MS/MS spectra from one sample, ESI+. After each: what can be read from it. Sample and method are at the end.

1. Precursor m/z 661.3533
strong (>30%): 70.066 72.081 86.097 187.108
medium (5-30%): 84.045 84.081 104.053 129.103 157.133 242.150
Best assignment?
Likely formula C30H50N6O9 ([M+Na]+, ion C30H50N6NaO9+). This ion alone may not settle the call. (p = 0.84). RT 154 s.

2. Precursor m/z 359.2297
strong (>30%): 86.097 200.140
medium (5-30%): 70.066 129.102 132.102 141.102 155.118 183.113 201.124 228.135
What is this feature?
[M+H]+ of C16H30N4O5; a weak lead is Asn-Leu-Ile, CCC(C)C(NC(=O)C(CC(C)C)NC(=O)C(N)CC(N)=O)C(=O)O or something close to it. (p = 0.52). RT 156 s.

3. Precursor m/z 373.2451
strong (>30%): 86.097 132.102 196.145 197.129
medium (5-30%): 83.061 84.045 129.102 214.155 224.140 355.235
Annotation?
Fragments: 224.140 C11H18N3O2+, 197.129 C10H17N2O2+, 196.145 C10H18N3O+, 132.102 C6H14NO2+, 86.097 C5H12N+, 84.045 C4H6NO+. [M+H]+ of C17H32N4O5; a weak lead is Gln-Leu-Ile, CCC(C)C(NC(=O)C(CC(C)C)NC(=O)C(N)CCC(N)=O)C(=O)O or something close to it. (p = 0.52). RT 154 s.
Candidates for C17H32N4O5 [M+H]+, with the chance of each: Gln-Ile-Leu, CCC(C)C(NC(=O)C(N)CCC(N)=O)C(=O)NC(CC(C)C)C(=O)O (0.08) | Gln-Leu-Ile, CCC(C)C(NC(=O)C(CC(C)C)NC(=O)C(N)CCC(N)=O)C(=O)O (0.05) | Gln-Leu-Leu, CC(C)CC(NC(=O)C(CC(C)C)NC(=O)C(N)CCC(N)=O)C(=O)O (0.05) | something else (0.82)

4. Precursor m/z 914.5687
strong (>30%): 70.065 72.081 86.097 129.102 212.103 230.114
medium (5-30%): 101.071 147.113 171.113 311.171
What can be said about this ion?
Peaks explained: 86.097 C5H12N+, 72.081 C4H10N+. Tentative composition C41H76N11O12+. (p = 0.69). RT 154 s.

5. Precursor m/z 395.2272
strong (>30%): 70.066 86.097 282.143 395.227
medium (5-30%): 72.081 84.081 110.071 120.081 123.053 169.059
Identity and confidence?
Fragment formulas: 282.143 C11H21N3NaO4+, 86.097 C5H12N+, 72.081 C4H10N+, 70.066 C4H8N+. Tentative composition C17H32N4NaO5+. (p = 0.69). RT 155 s.

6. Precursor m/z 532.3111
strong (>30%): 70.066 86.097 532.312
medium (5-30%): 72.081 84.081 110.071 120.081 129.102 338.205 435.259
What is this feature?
Peaks explained: 435.259 C20H36N4NaO5+, 86.097 C5H12N+, 72.081 C4H10N+, 70.066 C4H8N+. Likely formula C25H43N5O6 ([M+Na]+, ion C25H43N5NaO6+). (p = 0.74). RT 155 s.

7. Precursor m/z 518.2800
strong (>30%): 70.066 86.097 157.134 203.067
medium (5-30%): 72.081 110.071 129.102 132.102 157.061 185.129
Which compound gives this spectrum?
Likely formula C22H39N5O9 ([M+H]+, ion C22H40N5O9+). (p = 0.86). RT 155 s.

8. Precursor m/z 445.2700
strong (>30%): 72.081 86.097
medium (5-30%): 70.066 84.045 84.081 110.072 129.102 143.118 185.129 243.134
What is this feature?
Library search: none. Ranked ion formulas (unconfirmed): C25H37N2O5+ (score 0.79, explains 96%). If C25H37N2O5+: fragment formulas: 86.097 C5H12N+, 84.081 C5H10N+, 72.081 C4H10N+, 70.066 C4H8N+. RT 156 s.

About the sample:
Organism or sample type: Mus musculus
Mass spectrometer: Q Exactive
Material: duodenum
Method: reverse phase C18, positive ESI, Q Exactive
Extract: methanol-water (1:1)
Project: ABX 3D Mouse Plates 1-16
Keywords: 3DMouse
Accession: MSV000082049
